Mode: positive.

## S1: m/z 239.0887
m/z=95.0498 rel_int=80 assignment=C6H7O+
m/z=99.0446 rel_int=91 assignment=C5H7O2+
m/z=105.0704 rel_int=89 assignment=C8H9+
m/z=109.0653 rel_int=99 assignment=C7H9O+
m/z=119.0858 rel_int=105 assignment=C9H11+
m/z=123.0807 rel_int=94
m/z=133.1014 rel_int=111
m/z=137.0963 rel_int=72 assignment=C9H13O+
m/z=151.0754 rel_int=81 assignment=C9H11O2+
m/z=161.0962 rel_int=124
m/z=163.0753 rel_int=93 assignment=C10H11O2+
m/z=165.0912 rel_int=83 assignment=C10H13O2+
m/z=175.1119 rel_int=135
m/z=179.0699 rel_int=95 assignment=C10H11O3+
m/z=179.1068 rel_int=146
m/z=181.0857 rel_int=81 assignment=C10H13O3+
m/z=193.0859 rel_int=118
m/z=193.1226 rel_int=105
m/z=203.1068 rel_int=136
m/z=221.0813 rel_int=118
m/z=221.1170 rel_int=250
m/z=239.0896 rel_int=999 assignment=C10H16NaO5+ (precursor)
Call: C10H16NaO5+; most likely C10H16O5 as [M+Na]+. No structure assigned. This scan alone may not settle the call. Confidence 0.84. It comes off at 3.8 min.

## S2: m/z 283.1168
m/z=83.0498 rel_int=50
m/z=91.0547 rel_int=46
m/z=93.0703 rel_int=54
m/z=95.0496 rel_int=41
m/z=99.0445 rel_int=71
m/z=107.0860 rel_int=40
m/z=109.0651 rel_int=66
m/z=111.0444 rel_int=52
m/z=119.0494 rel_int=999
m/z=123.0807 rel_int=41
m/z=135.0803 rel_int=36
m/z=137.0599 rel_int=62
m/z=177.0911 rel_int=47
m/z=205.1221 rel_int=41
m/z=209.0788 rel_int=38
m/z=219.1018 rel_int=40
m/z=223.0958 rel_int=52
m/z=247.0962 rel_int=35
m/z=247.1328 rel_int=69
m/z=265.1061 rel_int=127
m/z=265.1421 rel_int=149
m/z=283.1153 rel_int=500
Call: Mass differences fit H2O to 265.1061. Ranked ion formulas (unconfirmed): C14H19O6+ (70% of fragment height). Top candidate: [M+H]+ of C14H18O6. Under C14H19O6+: fragment formulas: 219.1018 C13H15O3+, 205.1221 C13H17O2+, 177.0911 C11H13O2+, 137.0599 C8H9O2+, 119.0494 C8H7O+, 111.0444 C6H7O2+, 109.0651 C7H9O+, 107.0860 C8H11+, 99.0445 C5H7O2+, 95.0496 C6H7O+, 93.0703 C7H9+, 91.0547 C7H7+, 83.0498 C5H7O+. It comes off at 4.0 min.

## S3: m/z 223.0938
m/z=97.0653 rel_int=43 assignment=C6H9O+
m/z=99.0445 rel_int=35 assignment=C5H7O2+
m/z=103.0758 rel_int=88 assignment=C5H11O2+
m/z=105.0703 rel_int=35 assignment=C8H9+
m/z=107.0860 rel_int=51 assignment=C8H11+
m/z=111.0445 rel_int=36 assignment=C6H7O2+
m/z=121.0651 rel_int=62 assignment=C8H9O+
m/z=123.0807 rel_int=113
m/z=125.0600 rel_int=75 assignment=C7H9O2+
m/z=131.0856 rel_int=42 assignment=C10H11+
m/z=135.0805 rel_int=75
m/z=149.0962 rel_int=70 assignment=C10H13O+
m/z=159.0807 rel_int=46
m/z=163.0754 rel_int=76 assignment=C10H11O2+
m/z=163.1118 rel_int=54
m/z=165.0910 rel_int=34 assignment=C10H13O2+
m/z=177.0912 rel_int=175
m/z=181.0860 rel_int=48 assignment=C10H13O3+
m/z=195.1018 rel_int=49
m/z=205.0859 rel_int=98
m/z=205.1224 rel_int=101
m/z=223.0945 rel_int=999 assignment=C10H16NaO4+ (precursor)
Call: C10H16NaO4+; most likely C10H16O4 as [M+Na]+. No structure assigned. Confidence 0.85. It comes off at 3.7 min.
Chance of each structure for C10H16O4 [M+Na]+: Camphoric acid, CC1(C(=O)O)CCC(C(=O)O)C1(C)C, p=9%; something else, p=91%

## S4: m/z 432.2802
m/z=87.0446 rel_int=59 assignment=C4H7O2+
m/z=89.0602 rel_int=999 assignment=C4H9O2+ from *CCOCCO
m/z=131.0703 rel_int=20
m/z=133.0859 rel_int=692
m/z=177.1120 rel_int=176 assignment=C8H17O4+ from *CCOCCOCCOCCO
m/z=221.1381 rel_int=31
m/z=371.2274 rel_int=21
m/z=415.2535 rel_int=165 assignment=C18H39O10+
Call: Likely Nonaethylene glycol, OCCOCCOCCOCCOCCOCCOCCOCCOCCO (C18H38O10, [M+NH4]+). Class: Organooxygen compounds. Confidence 0.88. It comes off at 3.8 min.
Chance of each structure for C18H38O10 [M+NH4]+: Nonaethylene glycol, OCCOCCOCCOCCOCCOCCOCCOCCOCCO, p=88%; something else, p=12%

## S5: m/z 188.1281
m/z=79.0549 rel_int=195 assignment=C6H7+
m/z=81.0705 rel_int=63 assignment=C6H9+
m/z=83.0861 rel_int=253 assignment=C6H11+
m/z=86.0606 rel_int=35
m/z=93.0704 rel_int=224 assignment=C7H9+
m/z=95.0497 rel_int=46 assignment=C6H7O+
m/z=96.0891 rel_int=32
m/z=97.0652 rel_int=119 assignment=C6H9O+
m/z=97.1016 rel_int=336 assignment=C7H13+
m/z=107.0859 rel_int=661 assignment=C8H11+
m/z=109.1015 rel_int=87 assignment=C8H13+
m/z=111.0807 rel_int=345 assignment=C7H11O+
m/z=124.0840 rel_int=45
m/z=124.1123 rel_int=158 assignment=C8H14N+
m/z=125.0962 rel_int=718 assignment=C8H13O+
m/z=135.0805 rel_int=547
m/z=142.1227 rel_int=245 assignment=C8H16NO+
m/z=152.1068 rel_int=157 assignment=C9H14NO+
m/z=153.0910 rel_int=938 assignment=C9H13O2+
m/z=170.1175 rel_int=999 assignment=C9H16NO2+
m/z=171.1015 rel_int=374 assignment=C9H15O3+
m/z=188.1270 rel_int=28 assignment=C9H18NO3+ (precursor)
Call: Tentatively 9-amino-9-oxononanoic acid, NC(=O)CCCCCCCC(=O)O (C9H17NO3, [M+H]+). Class: Fatty Acyls. Confidence 0.52. It comes off at 3.8 min.
Chance of each structure for C9H17NO3 [M+H]+: 9-amino-9-oxononanoic acid, NC(=O)CCCCCCCC(=O)O, p=52%; 8-amino-7-oxononanoic acid, CC(N)C(=O)CCCCCC(=O)O, p=7%; 8-amino-2-methyl-8-oxooctanoic acid, CC(CCCCCC(N)=O)C(=O)O, p=5%; something else, p=36%

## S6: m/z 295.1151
m/z=83.0500 rel_int=18 assignment=C5H7O+
m/z=93.0708 rel_int=18 assignment=C7H9+
m/z=95.0495 rel_int=23 assignment=C6H7O+
m/z=97.0653 rel_int=19 assignment=C6H9O+
m/z=99.0443 rel_int=29 assignment=C5H7O2+
m/z=109.0649 rel_int=20 assignment=C7H9O+
m/z=151.0755 rel_int=22 assignment=C9H11O2+
m/z=161.0605 rel_int=17 assignment=C10H9O2+
m/z=161.0968 rel_int=19 assignment=C11H13O+
m/z=177.0916 rel_int=18 assignment=C11H13O2+
m/z=179.0693 rel_int=19
m/z=207.0993 rel_int=48 assignment=C10H16NaO3+
m/z=231.1028 rel_int=17
m/z=233.1157 rel_int=21 assignment=C12H18NaO3+
m/z=235.0965 rel_int=17 assignment=C13H15O4+
m/z=237.1096 rel_int=88 assignment=C11H18NaO4+
m/z=249.1099 rel_int=35 assignment=C12H18NaO4+
m/z=251.1264 rel_int=17 assignment=C12H20NaO4+
m/z=259.0980 rel_int=17
m/z=277.1064 rel_int=83
m/z=277.1430 rel_int=22
m/z=295.1165 rel_int=999 assignment=C13H20NaO6+ (precursor)
Call: C13H20NaO6+; most likely C13H20O6 as [M+Na]+. No structure assigned. Confidence 0.77. It comes off at 3.8 min.

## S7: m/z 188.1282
m/z=79.0549 rel_int=148 assignment=C6H7+
m/z=81.0706 rel_int=47 assignment=C6H9+
m/z=83.0862 rel_int=181 assignment=C6H11+
m/z=91.0549 rel_int=25
m/z=93.0704 rel_int=233 assignment=C7H9+
m/z=95.0497 rel_int=63 assignment=C6H7O+
m/z=96.0892 rel_int=23
m/z=97.0653 rel_int=71 assignment=C6H9O+
m/z=97.1017 rel_int=241 assignment=C7H13+
m/z=107.0859 rel_int=517 assignment=C8H11+
m/z=109.1015 rel_int=68 assignment=C8H13+
m/z=111.0808 rel_int=266 assignment=C7H11O+
m/z=117.0702 rel_int=25
m/z=124.0839 rel_int=43
m/z=124.1123 rel_int=127 assignment=C8H14N+
m/z=125.0963 rel_int=548 assignment=C8H13O+
m/z=135.0806 rel_int=557
m/z=142.1228 rel_int=169 assignment=C8H16NO+
m/z=152.1069 rel_int=117 assignment=C9H14NO+
m/z=153.0911 rel_int=999 assignment=C9H13O2+
m/z=170.1176 rel_int=720 assignment=C9H16NO2+
m/z=171.1016 rel_int=362 assignment=C9H15O3+
Call: Tentatively 9-amino-9-oxononanoic acid, NC(=O)CCCCCCCC(=O)O (C9H17NO3, [M+H]+). Class: Fatty Acyls. Confidence 0.52. It comes off at 3.7 min.
Chance of each structure for C9H17NO3 [M+H]+: 9-amino-9-oxononanoic acid, NC(=O)CCCCCCCC(=O)O, p=52%; 8-amino-7-oxononanoic acid, CC(N)C(=O)CCCCCC(=O)O, p=7%; 8-amino-2-methyl-8-oxooctanoic acid, CC(CCCCCC(N)=O)C(=O)O, p=5%; something else, p=36%

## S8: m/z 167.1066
m/z=79.0548 rel_int=110 assignment=C6H7+
m/z=81.0704 rel_int=119 assignment=C6H9+
m/z=84.9602 rel_int=999
m/z=91.0546 rel_int=50 assignment=C7H7+
m/z=93.0703 rel_int=158 assignment=C7H9+
m/z=95.0496 rel_int=64 assignment=C6H7O+
m/z=97.0652 rel_int=81 assignment=C6H9O+
m/z=102.9706 rel_int=259
m/z=107.0495 rel_int=46 assignment=C7H7O+
m/z=107.0859 rel_int=400 assignment=C8H11+
m/z=109.0651 rel_int=517 assignment=C7H9O+
m/z=120.9810 rel_int=130
m/z=121.0650 rel_int=109 assignment=C8H9O+
m/z=121.1014 rel_int=190
m/z=123.0806 rel_int=62
m/z=125.0599 rel_int=106 assignment=C7H9O2+
m/z=125.0963 rel_int=99 assignment=C8H13O+
m/z=131.0856 rel_int=59 assignment=C10H11+
m/z=143.9967 rel_int=57
m/z=149.0598 rel_int=60
m/z=149.0961 rel_int=159 assignment=C10H13O+
m/z=167.1065 rel_int=180 assignment=C10H15O2+ (precursor)
Call: C10H15O2+; most likely C10H14O2 as [M+H]+. No structure assigned. Confidence 0.84. It comes off at 3.8 min.

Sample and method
Source given for the study: Lingulodinium
Mass spectrometer: Q Exactive
Preparation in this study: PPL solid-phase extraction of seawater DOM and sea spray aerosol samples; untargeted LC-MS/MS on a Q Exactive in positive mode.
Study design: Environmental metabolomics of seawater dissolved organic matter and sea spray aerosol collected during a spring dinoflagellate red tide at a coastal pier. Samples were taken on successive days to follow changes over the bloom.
Method: positive mode
Material: sea spray aerosol (PPL extracted)
Setting: coastal pier, red tide bloom
Title: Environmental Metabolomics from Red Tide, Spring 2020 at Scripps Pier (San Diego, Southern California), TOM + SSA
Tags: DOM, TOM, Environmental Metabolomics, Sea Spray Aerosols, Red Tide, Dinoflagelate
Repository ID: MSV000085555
